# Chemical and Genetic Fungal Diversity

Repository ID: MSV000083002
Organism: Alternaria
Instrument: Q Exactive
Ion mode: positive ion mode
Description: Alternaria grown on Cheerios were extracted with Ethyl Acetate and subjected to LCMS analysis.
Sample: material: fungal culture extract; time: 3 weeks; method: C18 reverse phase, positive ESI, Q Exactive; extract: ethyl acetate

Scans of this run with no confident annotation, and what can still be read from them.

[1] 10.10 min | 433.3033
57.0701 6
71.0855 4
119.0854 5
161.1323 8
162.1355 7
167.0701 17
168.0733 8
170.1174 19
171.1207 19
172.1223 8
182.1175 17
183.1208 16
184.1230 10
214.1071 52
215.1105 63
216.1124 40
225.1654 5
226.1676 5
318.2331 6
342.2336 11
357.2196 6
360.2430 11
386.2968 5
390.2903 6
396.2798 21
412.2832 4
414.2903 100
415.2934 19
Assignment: Low-mass fragments fit 170.1174 C9H16NO2+, 167.0701 C9H11O3+, 161.1323 C12H17+, 119.0854 C9H11+, 57.0701 C4H9+. No confident formula. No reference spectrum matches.

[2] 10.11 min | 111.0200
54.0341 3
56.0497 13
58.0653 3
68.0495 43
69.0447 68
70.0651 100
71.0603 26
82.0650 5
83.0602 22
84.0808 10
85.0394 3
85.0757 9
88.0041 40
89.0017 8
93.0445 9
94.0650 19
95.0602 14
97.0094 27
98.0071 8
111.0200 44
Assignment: No confident formula. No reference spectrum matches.

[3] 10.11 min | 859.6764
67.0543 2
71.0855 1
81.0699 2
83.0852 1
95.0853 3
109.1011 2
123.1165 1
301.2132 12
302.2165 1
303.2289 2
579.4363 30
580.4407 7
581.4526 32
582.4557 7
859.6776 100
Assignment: Tentative composition C54H92NaO6+.

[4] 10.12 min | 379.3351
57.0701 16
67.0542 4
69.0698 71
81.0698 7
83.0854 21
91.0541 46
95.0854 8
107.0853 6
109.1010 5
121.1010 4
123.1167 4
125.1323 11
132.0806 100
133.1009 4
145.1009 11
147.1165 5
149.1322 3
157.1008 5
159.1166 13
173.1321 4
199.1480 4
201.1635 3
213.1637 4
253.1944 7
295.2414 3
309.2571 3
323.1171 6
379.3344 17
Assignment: Ion formula C28H43+; adduct and structure open.
Possible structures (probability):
- Ergosterol, CC(C)C(C)C=CC(C)C1CCC2C3=CC=C4CC(O)CCC4(C)C3CCC21C as [M+H-H2O]+ 0.26
- CC(C)C(C)C=CC(C)C1CCC2C3C(O)C=C4CC(O)CCC4(C)C3CCC12C as [M+H-2H2O]+ 0.08
- CC1=C(C=CC2=CCCC3(C)C2CCC3C(C)C=CC(C)C(C)C)CC(O)CC1 as [M+H-H2O]+ 0.04
- ergosta-7,22-diene-3beta,6beta-diol, CC(C)C(C)C=CC(C)C1CCC2C3=CC(O)C4CC(O)CCC4(C)C3CCC21C as [M+H-2H2O]+ 0.03
- not listed 0.59

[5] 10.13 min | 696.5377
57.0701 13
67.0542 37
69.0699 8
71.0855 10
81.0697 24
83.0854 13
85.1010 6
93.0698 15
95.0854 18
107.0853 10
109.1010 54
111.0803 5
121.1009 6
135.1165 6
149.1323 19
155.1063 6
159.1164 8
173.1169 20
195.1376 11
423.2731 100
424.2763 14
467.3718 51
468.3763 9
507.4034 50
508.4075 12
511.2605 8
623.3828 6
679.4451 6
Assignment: Tentative composition C40H74NO8+.

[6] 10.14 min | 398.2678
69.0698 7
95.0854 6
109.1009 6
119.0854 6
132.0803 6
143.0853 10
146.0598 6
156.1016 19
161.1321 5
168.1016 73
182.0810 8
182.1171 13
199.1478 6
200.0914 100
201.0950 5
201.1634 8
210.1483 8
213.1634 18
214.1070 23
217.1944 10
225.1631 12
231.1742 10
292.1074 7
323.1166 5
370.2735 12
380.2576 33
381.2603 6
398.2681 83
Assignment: Mass differences fit H2O to 380.2576, CO to 370.2735. Tentative composition C25H36NO3+.
Possible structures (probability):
- CC1CC(C)C2C(C=CC(C3(C)OC3C)C2C(=O)C2=C(O)C(C(C)C)N(C)C2=O)C1 as [M+H-H2O]+ 0.14
- CC=C(C)C1C(C)=CC2C=CCC(C)C2C1C(O)=C1C(=O)C(C(C)C)N(C)C1=O as [M+H]+ (in silico) 0.04
- not listed 0.82

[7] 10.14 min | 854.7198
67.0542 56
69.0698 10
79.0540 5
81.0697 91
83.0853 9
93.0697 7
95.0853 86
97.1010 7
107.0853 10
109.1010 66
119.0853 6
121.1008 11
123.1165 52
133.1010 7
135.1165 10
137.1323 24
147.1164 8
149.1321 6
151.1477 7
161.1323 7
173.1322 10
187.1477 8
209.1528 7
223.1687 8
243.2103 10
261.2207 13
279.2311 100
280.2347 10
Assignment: C54H96NO6+; most likely C54H92O6 as [M+NH4]+. No structure assigned. This scan alone may not settle the call.

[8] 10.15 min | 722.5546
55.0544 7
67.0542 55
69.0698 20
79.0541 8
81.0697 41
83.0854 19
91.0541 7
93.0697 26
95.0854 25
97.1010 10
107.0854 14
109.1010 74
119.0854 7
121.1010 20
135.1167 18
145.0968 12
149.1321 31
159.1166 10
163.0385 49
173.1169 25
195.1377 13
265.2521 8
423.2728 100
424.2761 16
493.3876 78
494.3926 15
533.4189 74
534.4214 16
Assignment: Tentative composition C42H76NO8+.

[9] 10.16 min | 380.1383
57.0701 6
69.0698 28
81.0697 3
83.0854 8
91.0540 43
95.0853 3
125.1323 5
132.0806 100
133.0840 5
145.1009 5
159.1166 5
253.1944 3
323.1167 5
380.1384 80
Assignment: Likely Benzomalvin B, CN1C(=O)c2ccccc2-n2c(nc3ccccc3c2=O)C1=Cc1ccccc1 or a close isomer (C24H17N3O2, [M+H]+).
Possible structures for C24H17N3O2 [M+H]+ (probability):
- Benzomalvin B, CN1C(=O)c2ccccc2-n2c(nc3ccccc3c2=O)C1=Cc1ccccc1 0.30
- not listed 0.70

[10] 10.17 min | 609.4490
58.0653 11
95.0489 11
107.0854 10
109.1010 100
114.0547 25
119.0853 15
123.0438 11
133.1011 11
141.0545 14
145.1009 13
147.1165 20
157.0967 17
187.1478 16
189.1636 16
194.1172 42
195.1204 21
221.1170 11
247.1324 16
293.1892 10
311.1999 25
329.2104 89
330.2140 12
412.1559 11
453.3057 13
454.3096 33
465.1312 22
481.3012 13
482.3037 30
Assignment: C39H61O5+; most likely C39H60O5 as [M+H]+. No structure assigned. This scan alone may not settle the call.

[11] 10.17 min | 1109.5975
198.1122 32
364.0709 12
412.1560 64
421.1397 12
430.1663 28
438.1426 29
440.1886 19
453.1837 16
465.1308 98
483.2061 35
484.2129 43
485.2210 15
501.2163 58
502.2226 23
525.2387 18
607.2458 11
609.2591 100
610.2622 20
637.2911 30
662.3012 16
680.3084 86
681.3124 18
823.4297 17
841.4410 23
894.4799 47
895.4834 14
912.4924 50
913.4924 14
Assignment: No confident formula. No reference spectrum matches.

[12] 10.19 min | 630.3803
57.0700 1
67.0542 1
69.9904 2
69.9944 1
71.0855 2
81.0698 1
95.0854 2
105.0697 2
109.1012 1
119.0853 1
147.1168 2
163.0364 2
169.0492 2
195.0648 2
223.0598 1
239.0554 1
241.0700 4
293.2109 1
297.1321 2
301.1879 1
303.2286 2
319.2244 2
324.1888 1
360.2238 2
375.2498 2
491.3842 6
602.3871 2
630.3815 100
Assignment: Mass differences fit CO to 602.3871. C31H53N5NaO7+; most likely C31H53N5O7 as [M+Na]+. No structure assigned. This scan alone may not settle the call.
Possible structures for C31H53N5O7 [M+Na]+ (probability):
- CCC(C)C1NC(=O)C2CCCN2C(=O)C(C(C)CC)OC(=O)CCNC(=O)C(C)N(C)C(=O)C(C(C)CC)N(C)C1=O 0.09
- CCC(C)C1N=C(O)C2CCCN2C(=O)C(CC(C)C)OC(=O)CCN=C(O)C(C)N(C)C(=O)C(C(C)CC)N(C)C1=O 0.07
- CCCC1OC(=O)CCNC(=O)C(C)N(C)C(=O)C(C(C)CC)N(C)C(=O)C(C(C)CC)NC(=O)C2C(C)CCN2C1=O (in silico) 0.03
- not listed 0.81

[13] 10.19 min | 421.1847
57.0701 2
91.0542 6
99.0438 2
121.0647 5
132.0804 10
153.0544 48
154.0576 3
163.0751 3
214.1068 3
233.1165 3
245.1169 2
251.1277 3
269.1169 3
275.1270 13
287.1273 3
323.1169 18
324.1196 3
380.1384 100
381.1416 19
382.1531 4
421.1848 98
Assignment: Mass differences fit C6H10O4 to 275.1270. C22H29O8+; most likely C22H28O8 as [M+H]+. No structure assigned.

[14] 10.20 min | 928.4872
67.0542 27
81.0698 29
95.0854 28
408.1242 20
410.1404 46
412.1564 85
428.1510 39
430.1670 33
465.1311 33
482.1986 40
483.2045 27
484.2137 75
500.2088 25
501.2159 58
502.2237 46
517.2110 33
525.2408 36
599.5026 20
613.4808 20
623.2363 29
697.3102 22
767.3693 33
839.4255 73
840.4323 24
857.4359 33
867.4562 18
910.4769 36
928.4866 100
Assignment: Mass differences fit H2O to 910.4769. Low-mass fragments fit 95.0854 C7H11+, 81.0698 C6H9+, 67.0542 C5H7+. No confident formula. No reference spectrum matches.

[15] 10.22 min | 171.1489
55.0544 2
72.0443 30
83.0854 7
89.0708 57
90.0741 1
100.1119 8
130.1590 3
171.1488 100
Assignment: [M+H]+ of C9H18N2O; best candidate, uncertain: 3-Cyclohexyl-1,1-dimethylurea, CN(C)C(=O)NC1CCCCC1.
Possible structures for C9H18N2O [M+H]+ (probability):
- 3-Cyclohexyl-1,1-dimethylurea, CN(C)C(=O)NC1CCCCC1 0.52
- not listed 0.48
